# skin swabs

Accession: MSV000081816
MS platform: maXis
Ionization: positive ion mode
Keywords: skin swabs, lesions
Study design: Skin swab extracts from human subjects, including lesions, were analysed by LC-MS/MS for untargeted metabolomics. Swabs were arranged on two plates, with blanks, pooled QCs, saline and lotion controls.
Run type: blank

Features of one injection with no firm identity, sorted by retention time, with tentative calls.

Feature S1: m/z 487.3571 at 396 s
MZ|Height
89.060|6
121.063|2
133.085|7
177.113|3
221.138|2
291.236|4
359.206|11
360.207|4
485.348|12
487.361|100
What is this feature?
Low-mass fragments fit 89.060 C4H9O2+.

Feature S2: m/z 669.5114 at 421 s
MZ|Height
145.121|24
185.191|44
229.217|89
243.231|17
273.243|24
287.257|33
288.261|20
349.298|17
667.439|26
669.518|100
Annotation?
Unassigned.

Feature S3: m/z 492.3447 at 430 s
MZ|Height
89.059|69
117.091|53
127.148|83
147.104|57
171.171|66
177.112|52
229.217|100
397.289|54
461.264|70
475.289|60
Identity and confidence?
Low-mass fragments fit 127.148 C9H19+, 89.059 C4H9O2+.

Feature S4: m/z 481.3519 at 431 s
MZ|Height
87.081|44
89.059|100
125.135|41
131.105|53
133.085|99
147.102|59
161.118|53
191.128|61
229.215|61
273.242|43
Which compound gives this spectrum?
Low-mass fragments fit 89.059 C4H9O2+.

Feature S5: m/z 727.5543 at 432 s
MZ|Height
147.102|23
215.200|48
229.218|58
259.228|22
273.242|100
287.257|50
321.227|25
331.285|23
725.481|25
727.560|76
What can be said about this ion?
Tentative formulas, best first: C45H75O7+, score 0.14.

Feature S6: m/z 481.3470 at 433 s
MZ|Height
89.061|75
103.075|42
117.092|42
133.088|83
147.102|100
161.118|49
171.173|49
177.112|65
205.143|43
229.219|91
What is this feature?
Low-mass fragments fit 89.061 C4H9O2+.

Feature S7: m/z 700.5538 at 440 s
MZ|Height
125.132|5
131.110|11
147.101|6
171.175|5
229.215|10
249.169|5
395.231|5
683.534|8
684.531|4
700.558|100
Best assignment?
Low-mass fragments fit 125.132 C9H17+.

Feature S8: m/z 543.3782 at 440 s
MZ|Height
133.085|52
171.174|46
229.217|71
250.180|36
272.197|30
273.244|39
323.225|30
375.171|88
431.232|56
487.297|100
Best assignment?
Unknown.

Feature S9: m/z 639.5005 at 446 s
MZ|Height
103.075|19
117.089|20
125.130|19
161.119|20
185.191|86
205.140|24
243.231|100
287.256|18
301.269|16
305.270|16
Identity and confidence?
Unassigned.

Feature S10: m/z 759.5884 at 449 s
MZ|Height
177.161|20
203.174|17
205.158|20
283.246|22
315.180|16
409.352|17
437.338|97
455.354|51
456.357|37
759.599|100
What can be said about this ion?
Not annotated.

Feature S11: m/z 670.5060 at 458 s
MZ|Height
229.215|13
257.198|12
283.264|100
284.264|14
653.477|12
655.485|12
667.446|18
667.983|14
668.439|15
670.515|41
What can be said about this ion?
Neutral losses: NH3 to 653.477.

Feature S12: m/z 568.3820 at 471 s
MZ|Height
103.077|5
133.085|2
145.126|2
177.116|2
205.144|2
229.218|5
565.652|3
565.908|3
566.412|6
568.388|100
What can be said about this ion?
Low-mass fragments fit 103.077 C5H11O2+.

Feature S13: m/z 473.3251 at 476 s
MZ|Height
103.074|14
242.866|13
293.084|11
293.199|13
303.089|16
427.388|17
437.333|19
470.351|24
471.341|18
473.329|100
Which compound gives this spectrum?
No confident match or formula.

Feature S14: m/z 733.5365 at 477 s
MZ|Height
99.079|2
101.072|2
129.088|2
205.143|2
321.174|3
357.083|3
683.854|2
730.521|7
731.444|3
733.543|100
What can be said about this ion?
Low-mass fragments fit 101.072 C4H9N2O+.

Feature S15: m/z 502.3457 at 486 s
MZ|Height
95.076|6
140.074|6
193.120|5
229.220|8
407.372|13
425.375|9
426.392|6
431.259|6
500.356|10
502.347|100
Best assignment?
Unassigned.

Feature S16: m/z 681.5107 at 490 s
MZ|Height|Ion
133.087|5|C6H13O3+
177.109|4|
311.294|100|C20H39O2+
312.299|17|
313.299|7|
679.116|5|
681.511|19|C36H73O11+ precursor
What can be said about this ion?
C36H73O11+; most likely C36H72O11 as [M+H]+. No structure assigned. This scan alone may not settle the call.
Ranked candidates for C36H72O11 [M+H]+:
- CCCCCCCCCCCCCCCCCC(=O)OCCOCCOCCOCCOCCOCCOCCOCCOCCO: 0.38
- none of these: 0.62

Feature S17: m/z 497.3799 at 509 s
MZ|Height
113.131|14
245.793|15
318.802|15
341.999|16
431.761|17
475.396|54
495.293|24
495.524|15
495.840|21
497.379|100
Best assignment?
Low-mass fragments fit 113.131 C8H17+.

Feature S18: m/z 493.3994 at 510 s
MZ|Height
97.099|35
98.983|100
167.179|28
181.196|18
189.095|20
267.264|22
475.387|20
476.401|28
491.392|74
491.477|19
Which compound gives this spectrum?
Neutral losses: H2O to 475.387. Low-mass fragments fit 167.179 C12H23+, 97.099 C7H13+.

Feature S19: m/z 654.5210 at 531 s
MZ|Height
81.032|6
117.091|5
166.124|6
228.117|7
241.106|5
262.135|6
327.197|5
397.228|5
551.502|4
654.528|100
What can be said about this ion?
Low-mass fragments fit 166.124 C10H16NO+.

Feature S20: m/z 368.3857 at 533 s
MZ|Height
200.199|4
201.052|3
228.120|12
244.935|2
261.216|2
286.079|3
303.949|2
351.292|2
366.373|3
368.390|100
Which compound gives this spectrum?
Best ion formula, uncertain: C24H50NO+. This scan alone may not settle the call.

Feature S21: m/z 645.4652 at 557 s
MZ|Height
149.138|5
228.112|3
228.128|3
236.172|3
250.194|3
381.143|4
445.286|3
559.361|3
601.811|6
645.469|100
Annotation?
Low-mass fragments fit 149.138 C5H17N4O+.
